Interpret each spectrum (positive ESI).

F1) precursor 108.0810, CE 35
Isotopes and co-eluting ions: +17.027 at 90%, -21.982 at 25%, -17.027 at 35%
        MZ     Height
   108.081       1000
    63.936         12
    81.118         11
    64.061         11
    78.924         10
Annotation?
The ion is C7H10N+. A better scan would help confirm this. Elutes at 546 s.

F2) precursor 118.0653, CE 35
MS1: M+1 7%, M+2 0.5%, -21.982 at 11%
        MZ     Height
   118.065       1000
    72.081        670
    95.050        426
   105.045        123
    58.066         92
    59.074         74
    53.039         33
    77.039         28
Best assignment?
The ion is C8H8N+. Elutes at 546 s.

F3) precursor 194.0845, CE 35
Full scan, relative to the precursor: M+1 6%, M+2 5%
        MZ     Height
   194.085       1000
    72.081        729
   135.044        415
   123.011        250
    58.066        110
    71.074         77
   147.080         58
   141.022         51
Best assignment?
Tentative composition C7H16NO3S+. Elutes at 559 s.
Fragment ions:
58.066 C3H8N+
72.081 C4H10N+
123.011 C3H7O3S+
194.085 C7H16NO3S+ precursor

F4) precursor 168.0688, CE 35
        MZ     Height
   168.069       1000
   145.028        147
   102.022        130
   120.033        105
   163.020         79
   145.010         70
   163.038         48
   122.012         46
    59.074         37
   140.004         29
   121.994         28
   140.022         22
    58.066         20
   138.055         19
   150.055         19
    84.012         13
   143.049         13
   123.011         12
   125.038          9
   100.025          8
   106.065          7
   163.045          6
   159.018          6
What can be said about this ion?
Tentative composition C5H14NO3S+. A better scan would help confirm this. The spectrum may be mixed. Elutes at 525 s.

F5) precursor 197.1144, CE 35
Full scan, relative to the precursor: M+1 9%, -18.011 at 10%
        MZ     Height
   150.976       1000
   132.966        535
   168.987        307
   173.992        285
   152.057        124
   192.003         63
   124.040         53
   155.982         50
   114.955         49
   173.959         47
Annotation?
Mass differences fit C2H7N to 152.057. Fragments with one fitting formula: 124.040 C6H6NO2+. Elutes at 525 s.

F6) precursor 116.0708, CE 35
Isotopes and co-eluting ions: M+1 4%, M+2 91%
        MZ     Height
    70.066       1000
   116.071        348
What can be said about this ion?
Likely Proline, O=C(O)C1CCCN1 or a close isomer (C5H9NO2, [M+H]+). Elutes at 558 s.
Fragment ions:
70.066 C4H8N+
116.071 C5H10NO2+ precursor
Candidates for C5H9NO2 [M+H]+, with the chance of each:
0.48 Proline, O=C(O)C1CCCN1
0.52 none of these

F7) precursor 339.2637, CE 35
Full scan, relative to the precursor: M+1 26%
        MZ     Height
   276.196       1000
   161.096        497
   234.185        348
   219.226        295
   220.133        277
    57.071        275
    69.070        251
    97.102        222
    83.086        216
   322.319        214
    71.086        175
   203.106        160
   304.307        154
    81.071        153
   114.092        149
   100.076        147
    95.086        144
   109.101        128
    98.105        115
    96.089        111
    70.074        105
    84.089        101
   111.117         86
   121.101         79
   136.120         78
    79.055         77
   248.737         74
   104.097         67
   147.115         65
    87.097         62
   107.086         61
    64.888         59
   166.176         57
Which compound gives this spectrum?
Fragments with one fitting formula: 121.101 C9H13+, 114.092 C6H12NO+, 111.117 C8H15+, 109.101 C8H13+, 107.086 C8H11+, 100.076 C5H10NO+, 97.102 C7H13+, 95.086 C7H11+, 83.086 C6H11+, 81.071 C6H9+, 79.055 C6H7+, 71.086 C5H11+, 69.070 C5H9+. Elutes at 559 s.

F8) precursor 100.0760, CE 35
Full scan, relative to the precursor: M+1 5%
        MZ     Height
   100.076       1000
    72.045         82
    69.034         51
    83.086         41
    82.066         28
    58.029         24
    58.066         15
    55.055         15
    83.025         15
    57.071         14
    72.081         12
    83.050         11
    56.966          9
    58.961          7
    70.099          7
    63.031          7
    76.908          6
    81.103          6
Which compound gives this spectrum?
Likely formula C5H9NO ([M+H]+, ion C5H10NO+). Elutes at 522 s.
Fragment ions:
55.055 C4H7+
57.071 C4H9+
58.029 C2H4NO+
58.066 C3H8N+
69.034 C4H5O+
72.045 C3H6NO+
72.081 C4H10N+
82.066 C5H8N+
83.050 C5H7O+
100.076 C5H10NO+ precursor
Candidates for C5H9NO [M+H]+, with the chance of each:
0.16 Butyl isocyanate, CCCCN=C=O
0.07 4-ethylazetidin-2-one, CCC1CC(=O)N1
0.77 none of these

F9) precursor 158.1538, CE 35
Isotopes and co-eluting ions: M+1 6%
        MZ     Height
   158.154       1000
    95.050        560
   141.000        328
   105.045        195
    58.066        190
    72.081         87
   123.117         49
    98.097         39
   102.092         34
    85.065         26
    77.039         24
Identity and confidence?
Tentative composition C9H20NO+. The call may need more than this one scan. Elutes at 521 s.

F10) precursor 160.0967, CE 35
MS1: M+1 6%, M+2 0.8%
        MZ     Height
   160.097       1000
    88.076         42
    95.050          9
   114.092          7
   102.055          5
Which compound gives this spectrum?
Likely formula C7H13NO3 ([M+H]+, ion C7H14NO3+). Elutes at 540 s.
Fragment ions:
88.076 C4H10NO+
95.050 C6H7O+
102.055 C4H8NO2+
114.092 C6H12NO+
160.097 C7H14NO3+ precursor

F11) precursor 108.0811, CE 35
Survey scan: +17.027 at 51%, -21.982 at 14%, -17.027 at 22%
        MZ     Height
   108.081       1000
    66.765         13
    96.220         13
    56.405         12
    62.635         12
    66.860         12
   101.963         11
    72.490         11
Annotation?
Tentative composition C7H10N+. A better scan would help confirm this. Elutes at 558 s.

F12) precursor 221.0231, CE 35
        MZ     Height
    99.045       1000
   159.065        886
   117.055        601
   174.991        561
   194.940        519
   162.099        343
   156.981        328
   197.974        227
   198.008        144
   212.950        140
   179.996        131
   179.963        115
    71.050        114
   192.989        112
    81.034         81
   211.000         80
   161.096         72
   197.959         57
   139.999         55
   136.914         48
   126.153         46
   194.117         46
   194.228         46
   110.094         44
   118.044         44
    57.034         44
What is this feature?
Likely inorganic or metal-containing ion. A better scan would help confirm this. The spectrum may be mixed. Elutes at 521 s.

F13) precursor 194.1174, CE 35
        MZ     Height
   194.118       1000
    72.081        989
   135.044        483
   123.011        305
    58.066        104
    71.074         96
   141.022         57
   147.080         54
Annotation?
[M+H]+ of C11H15NO2; a weak lead is 3,4-Methylenedioxy-N-methylamphetamine (MDMA), CNC(C)Cc1ccc2c(c1)OCO2 or something close to it. The spectrum may be mixed. Elutes at 545 s.
Fragment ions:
58.066 C3H8N+
72.081 C4H10N+
135.044 C8H7O2+
147.080 C10H11O+
194.118 C11H16NO2+ precursor
Candidates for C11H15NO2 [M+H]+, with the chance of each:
0.16 3,4-Methylenedioxy-N-methylamphetamine (MDMA), CNC(C)Cc1ccc2c(c1)OCO2
0.09 1,3-Benzodioxolylbutanamine, CCC(N)Cc1ccc2c(c1)OCO2
0.75 none of these

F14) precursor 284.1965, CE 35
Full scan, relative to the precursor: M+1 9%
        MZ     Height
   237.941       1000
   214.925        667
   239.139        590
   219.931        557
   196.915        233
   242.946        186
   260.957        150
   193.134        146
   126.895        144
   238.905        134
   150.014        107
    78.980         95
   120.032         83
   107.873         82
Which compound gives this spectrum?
Tentative composition C14H26N3O3+. A better scan would help confirm this. Much of the strong signal is not assigned to this ion. Elutes at 538 s.

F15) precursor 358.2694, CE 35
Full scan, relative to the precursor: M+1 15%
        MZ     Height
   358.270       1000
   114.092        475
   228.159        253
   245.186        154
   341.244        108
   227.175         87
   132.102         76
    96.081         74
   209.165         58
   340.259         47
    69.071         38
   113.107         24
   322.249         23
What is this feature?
Likely 6-[6-(6-aminohexanoylamino)hexanoylamino]hexanoic acid, NCCCCCC(=O)NCCCCCC(=O)NCCCCCC(=O)O (C18H35N3O4, [M+H]+). Elutes at 556 s.
Fragment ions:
69.071 C5H9+
96.081 C6H10N+
113.107 C6H13N2+
114.092 C6H12NO+ (piece *C(=O)CCCCCN)
132.102 C6H14NO2+ (piece *NCCCCCC(=O)O)
209.165 C12H21N2O+
228.159 C12H22NO3+ (piece *CCCCCC(=O)NCCCCCC(=O)O)
245.186 C12H25N2O3+ (piece *NCCCCCC(=O)NCCCCCC(=O)O)
340.259 C18H34N3O3+
341.244 C18H33N2O4+
358.270 C18H36N3O4+ precursor
Candidates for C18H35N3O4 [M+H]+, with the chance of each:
0.71 6-[6-(6-aminohexanoylamino)hexanoylamino]hexanoic acid, NCCCCCC(=O)NCCCCCC(=O)NCCCCCC(=O)O
0.29 none of these

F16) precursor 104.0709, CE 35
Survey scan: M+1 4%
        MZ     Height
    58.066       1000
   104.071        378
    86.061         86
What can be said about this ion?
[M+H]+ of C4H9NO2; a weak lead is 3-aminoisobutanoic acid, CC(CN)C(=O)O or something close to it. Elutes at 529 s.
Fragment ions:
58.066 C3H8N+
86.061 C4H8NO+
104.071 C4H10NO2+ precursor
Candidates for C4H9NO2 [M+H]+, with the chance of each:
0.18 3-aminoisobutanoic acid, CC(CN)C(=O)O
0.82 none of these

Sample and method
MS platform: Q Exactive
Sample metadata: run type: pooled QC; method: HILIC positive mode DDA; material: Marine particulate matter; chromatography: HILIC; SeQuant ZIC- pHILIC (150 x 2.1mm,5um)
Project: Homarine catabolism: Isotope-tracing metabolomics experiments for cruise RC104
